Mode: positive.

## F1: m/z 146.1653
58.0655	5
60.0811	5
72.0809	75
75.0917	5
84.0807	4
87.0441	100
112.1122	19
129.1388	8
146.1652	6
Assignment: C7H19N3, seen as [M+H]+; assigned to spermidine, NCCCCNCCCN. Much of the strong signal is not assigned to this ion. tR 341 s.

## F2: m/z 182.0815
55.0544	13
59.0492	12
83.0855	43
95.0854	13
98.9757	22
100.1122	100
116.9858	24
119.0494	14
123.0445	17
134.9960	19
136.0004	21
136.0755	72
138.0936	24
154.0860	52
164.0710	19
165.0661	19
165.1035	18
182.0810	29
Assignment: The ion is C9H12NO3+. tR 345 s.
Fragment ions: 55.0544 C4H7+ (loss of C5H5NO3); 59.0492 C3H7O+ (loss of C6H5NO2); 83.0855 C6H11+ (loss of C3HNO3); 95.0854 C7H11+ (loss of C2HNO3); 119.0494 C8H7O+ (loss of CH5NO2); 123.0445 C7H7O2+ (loss of C2H5NO); 136.0755 C8H10NO+ (loss of CH2O2); 154.0860 C8H12NO2+ (loss of CO); 164.0710 C9H10NO2+ (loss of H2O); 182.0810 C9H12NO3+ precursor
Structure candidates for C9H11NO3 [M+H]+, most likely first: 12% Tyrosine, NC(Cc1ccc(O)cc1)C(=O)O; 5% CC12C(=O)N=C(O)C1C1CCC2O1; 83% not listed

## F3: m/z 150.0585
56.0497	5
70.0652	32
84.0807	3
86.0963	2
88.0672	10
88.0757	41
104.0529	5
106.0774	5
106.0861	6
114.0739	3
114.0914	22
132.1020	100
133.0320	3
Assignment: The ion is C5H12NO2S+. tR 347 s.

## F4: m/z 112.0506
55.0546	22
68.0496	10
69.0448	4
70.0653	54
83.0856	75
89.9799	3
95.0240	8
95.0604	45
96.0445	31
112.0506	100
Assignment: Likely formula C4H5N3O ([M+H]+, ion C4H6N3O+). tR 349 s.

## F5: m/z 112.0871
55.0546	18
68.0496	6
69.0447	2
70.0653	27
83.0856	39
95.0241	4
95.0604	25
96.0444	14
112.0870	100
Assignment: Likely formula C5H9N3 ([M+H]+, ion C5H10N3+). tR 353 s.
Fragment ions: 55.0546 C4H7+ (loss of CH3N3); 68.0496 C4H6N+ (loss of CH4N2); 69.0447 C3H5N2+ (loss of C2H5N); 70.0653 C4H8N+ (loss of CH2N2); 95.0604 C5H7N2+ (loss of NH3); 112.0870 C5H10N3+ precursor
Structure candidates for C5H9N3 [M+H]+, most likely first: 23% 2,5-dihydropyrrole-1-carboximidamide, N=C(N)N1CC=CC1; 13% 5-imino-3,4-dihydro-2H-pyridin-6-amine, N=C1CCCN=C1N; 7% 6-methyl-4,5-dihydropyrimidin-2-amine, CC1=NC(N)=NCC1; 57% not listed

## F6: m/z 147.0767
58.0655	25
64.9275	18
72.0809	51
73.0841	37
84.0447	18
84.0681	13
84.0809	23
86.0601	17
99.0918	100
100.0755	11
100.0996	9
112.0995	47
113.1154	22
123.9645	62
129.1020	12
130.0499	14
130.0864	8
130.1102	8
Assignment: Likely formula C5H10N2O3 ([M+H]+, ion C5H11N2O3+). tR 353 s.

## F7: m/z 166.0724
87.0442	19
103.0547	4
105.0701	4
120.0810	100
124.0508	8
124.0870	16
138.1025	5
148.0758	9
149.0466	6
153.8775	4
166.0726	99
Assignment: Tentative composition C6H8N5O+. tR 357 s.

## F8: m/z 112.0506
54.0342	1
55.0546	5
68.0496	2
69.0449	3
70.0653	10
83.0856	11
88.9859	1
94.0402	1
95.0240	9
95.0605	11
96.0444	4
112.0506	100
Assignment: Likely formula C4H5N3O ([M+H]+, ion C4H6N3O+). tR 363 s.

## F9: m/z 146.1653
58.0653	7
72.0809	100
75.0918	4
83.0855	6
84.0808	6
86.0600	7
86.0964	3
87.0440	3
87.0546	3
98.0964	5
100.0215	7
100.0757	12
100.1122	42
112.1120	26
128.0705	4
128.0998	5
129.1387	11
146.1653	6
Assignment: [M+H]+ of C7H19N3; best candidate, uncertain: spermidine, NCCCCNCCCN. tR 365 s.
Fragment ions: 58.0653 C3H8N+ (loss of C4H12N2); 72.0809 C4H10N+ (loss of C3H10N2); 75.0918 C3H11N2+ (loss of C4H9N); 100.1122 C6H14N+ (loss of CH6N2); 129.1387 C7H17N2+ (loss of NH3); 146.1653 C7H20N3+ precursor
Structure candidates for C7H19N3 [M+H]+, most likely first: 59% spermidine, NCCCCNCCCN; 41% not listed

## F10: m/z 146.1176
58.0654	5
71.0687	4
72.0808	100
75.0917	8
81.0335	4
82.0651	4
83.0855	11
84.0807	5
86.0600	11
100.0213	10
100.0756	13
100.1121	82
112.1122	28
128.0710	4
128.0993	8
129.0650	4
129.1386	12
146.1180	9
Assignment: The ion is C7H16NO2+. A better scan would help confirm this. tR 369 s.
Fragment ions: 58.0654 C3H8N+ (loss of C4H8O2); 72.0808 C4H10N+ (loss of C3H6O2); 82.0651 C5H8N+ (loss of C2H8O2); 83.0855 C6H11+ (loss of CH5NO2); 84.0807 C5H10N+ (loss of C2H6O2); 86.0600 C4H8NO+ (loss of C3H8O); 100.0756 C5H10NO+ (loss of C2H6O); 100.1121 C6H14N+ (loss of CH2O2); 146.1180 C7H16NO2+ precursor

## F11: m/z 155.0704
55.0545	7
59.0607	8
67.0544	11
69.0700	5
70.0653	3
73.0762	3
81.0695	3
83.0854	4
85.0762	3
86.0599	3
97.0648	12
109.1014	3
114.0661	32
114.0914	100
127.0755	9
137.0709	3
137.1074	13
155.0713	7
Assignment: Tentative composition C8H11O3+. The call may need more than this one scan. tR 369 s.

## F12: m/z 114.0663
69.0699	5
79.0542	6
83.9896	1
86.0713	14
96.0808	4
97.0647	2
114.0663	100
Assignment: The ion is C4H8N3O+. A better scan would help confirm this. tR 370 s.

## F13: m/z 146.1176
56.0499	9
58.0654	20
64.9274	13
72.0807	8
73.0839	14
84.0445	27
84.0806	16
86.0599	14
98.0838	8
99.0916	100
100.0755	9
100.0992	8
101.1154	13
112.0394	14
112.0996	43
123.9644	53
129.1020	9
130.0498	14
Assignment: The ion is C7H16NO2+. Much of the strong signal is not assigned to this ion. tR 371 s.

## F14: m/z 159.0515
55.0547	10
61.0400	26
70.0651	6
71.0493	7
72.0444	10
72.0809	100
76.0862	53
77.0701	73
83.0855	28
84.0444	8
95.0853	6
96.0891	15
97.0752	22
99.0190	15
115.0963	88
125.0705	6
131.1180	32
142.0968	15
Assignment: Tentative composition C4H7N4O3+. A better scan would help confirm this. Much of the strong signal is not assigned to this ion. tR 371 s.

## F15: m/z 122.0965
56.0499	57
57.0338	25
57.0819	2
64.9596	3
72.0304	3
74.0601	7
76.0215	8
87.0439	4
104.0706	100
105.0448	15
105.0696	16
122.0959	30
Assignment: The ion is C8H12N+. tR 371 s.

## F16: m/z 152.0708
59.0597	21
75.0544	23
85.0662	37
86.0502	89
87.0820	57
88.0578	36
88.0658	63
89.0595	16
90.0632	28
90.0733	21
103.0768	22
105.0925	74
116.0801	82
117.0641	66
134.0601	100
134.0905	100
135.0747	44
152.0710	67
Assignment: Tentative composition C8H10NO2+. Much of the strong signal is not assigned to this ion. tR 373 s.

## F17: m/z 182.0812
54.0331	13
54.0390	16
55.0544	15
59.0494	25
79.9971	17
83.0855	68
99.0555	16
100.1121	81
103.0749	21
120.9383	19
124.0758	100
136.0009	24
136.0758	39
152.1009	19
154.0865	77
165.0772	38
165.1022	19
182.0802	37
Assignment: Likely formula C9H11NO3 ([M+H]+, ion C9H12NO3+). tR 373 s.
Fragment ions: 54.0331 C3H4N+ (loss of C6H8O3); 55.0544 C4H7+ (loss of C5H5NO3); 59.0494 C3H7O+ (loss of C6H5NO2); 83.0855 C6H11+ (loss of C3HNO3); 124.0758 C7H10NO+ (loss of C2H2O2); 136.0758 C8H10NO+ (loss of CH2O2); 154.0865 C8H12NO2+ (loss of CO); 182.0802 C9H12NO3+ precursor
Structure candidates for C9H11NO3 [M+H]+, most likely first: 13% 5-morpholin-4-ylfuran-2-carbaldehyde, O=Cc1ccc(N2CCOCC2)o1; 87% not listed

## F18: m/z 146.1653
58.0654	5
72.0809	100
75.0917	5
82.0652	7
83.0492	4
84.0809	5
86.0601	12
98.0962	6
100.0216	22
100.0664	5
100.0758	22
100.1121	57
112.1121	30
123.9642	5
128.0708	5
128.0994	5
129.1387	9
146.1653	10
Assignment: [M+H]+ of C7H19N3; best candidate, uncertain: spermidine, NCCCCNCCCN. tR 376 s.
Fragment ions: 58.0654 C3H8N+ (loss of C4H12N2); 72.0809 C4H10N+ (loss of C3H10N2); 75.0917 C3H11N2+ (loss of C4H9N); 100.1121 C6H14N+ (loss of CH6N2); 129.1387 C7H17N2+ (loss of NH3); 146.1653 C7H20N3+ precursor
Structure candidates for C7H19N3 [M+H]+, most likely first: 58% spermidine, NCCCCNCCCN; 42% not listed

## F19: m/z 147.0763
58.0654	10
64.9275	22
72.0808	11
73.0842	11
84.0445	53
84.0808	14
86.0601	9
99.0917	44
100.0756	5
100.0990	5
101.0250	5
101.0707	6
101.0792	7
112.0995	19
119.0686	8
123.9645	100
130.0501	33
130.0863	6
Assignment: The ion is C5H11N2O3+. tR 383 s.

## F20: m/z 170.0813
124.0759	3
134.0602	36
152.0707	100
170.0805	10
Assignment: [M+H]+ of C8H11NO3; best candidate, uncertain: pyridoxine, Cc1ncc(CO)c(CO)c1O. tR 384 s.
Fragment ions: 134.0602 C8H8NO+ (loss of 2 H2O); 152.0707 C8H10NO2+ (loss of H2O); 170.0805 C8H12NO3+ precursor
Structure candidates for C8H11NO3 [M+H]+, most likely first: 58% pyridoxine, Cc1ncc(CO)c(CO)c1O; 42% not listed

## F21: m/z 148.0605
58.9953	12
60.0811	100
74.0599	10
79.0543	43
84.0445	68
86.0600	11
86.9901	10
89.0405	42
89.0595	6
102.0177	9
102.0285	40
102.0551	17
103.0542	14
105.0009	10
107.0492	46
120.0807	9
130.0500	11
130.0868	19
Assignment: Likely formula C5H9NO4 ([M+H]+, ion C5H10NO4+). tR 387 s.

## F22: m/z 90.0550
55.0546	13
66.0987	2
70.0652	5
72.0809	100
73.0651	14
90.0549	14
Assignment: The ion is C3H8NO2+. Much of the strong signal is not assigned to this ion. tR 392 s.

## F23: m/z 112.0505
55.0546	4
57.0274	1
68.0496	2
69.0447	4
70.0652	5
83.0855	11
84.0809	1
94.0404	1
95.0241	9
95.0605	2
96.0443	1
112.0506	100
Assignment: Likely formula C4H5N3O ([M+H]+, ion C4H6N3O+). tR 394 s.

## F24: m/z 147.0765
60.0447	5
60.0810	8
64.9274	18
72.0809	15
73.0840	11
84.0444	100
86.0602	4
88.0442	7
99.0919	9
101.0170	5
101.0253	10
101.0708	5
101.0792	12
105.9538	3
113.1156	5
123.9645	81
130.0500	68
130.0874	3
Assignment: Tentatively Glutamine, NC(=O)CCC(N)C(=O)O or a related isomer (C5H10N2O3, [M+H]+). Class: Carboxylic acids and derivatives. tR 396 s.
Fragment ions: 60.0447 C2H6NO+ (loss of C3H5NO2); 60.0810 C3H10N+ (loss of C2HNO3); 72.0809 C4H10N+ (loss of CHNO3); 84.0444 C4H6NO+ (loss of CH5NO2); 86.0602 C4H8NO+ (loss of CH3NO2); 101.0708 C4H9N2O+ (loss of CH2O2); 130.0500 C5H8NO3+ (loss of NH3)
Structure candidates for C5H10N2O3 [M+H]+, most likely first: 35% Glutamine, NC(=O)CCC(N)C(=O)O; 65% not listed

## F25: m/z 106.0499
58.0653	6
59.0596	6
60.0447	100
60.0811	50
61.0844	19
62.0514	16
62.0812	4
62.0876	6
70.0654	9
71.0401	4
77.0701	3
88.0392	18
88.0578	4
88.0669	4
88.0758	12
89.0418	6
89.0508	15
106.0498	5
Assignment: [M+H]+ of C3H7NO3; best candidate, uncertain: SERINE, NC(CO)C(=O)O. tR 396 s.
Fragment ions: 60.0447 C2H6NO+ (loss of CH2O2); 88.0392 C3H6NO2+ (loss of H2O); 106.0498 C3H8NO3+ precursor
Structure candidates for C3H7NO3 [M+H]+, most likely first: 70% SERINE, NC(CO)C(=O)O; 30% not listed

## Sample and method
Organism: Mus musculus
Instrument: Q Exactive
Study design: Metabolomics of mouse bone marrow-derived macrophages grown with fully carbon-13 labeled glucose, in a study of hexokinase.
Material: bone marrow-derived macrophages
Method: Q Exactive; 13C6-glucose labelling
Project: Hexokinase BMDM Metabolomics fully labeled carbon glucose
Keywords: Hexokinase
MassIVE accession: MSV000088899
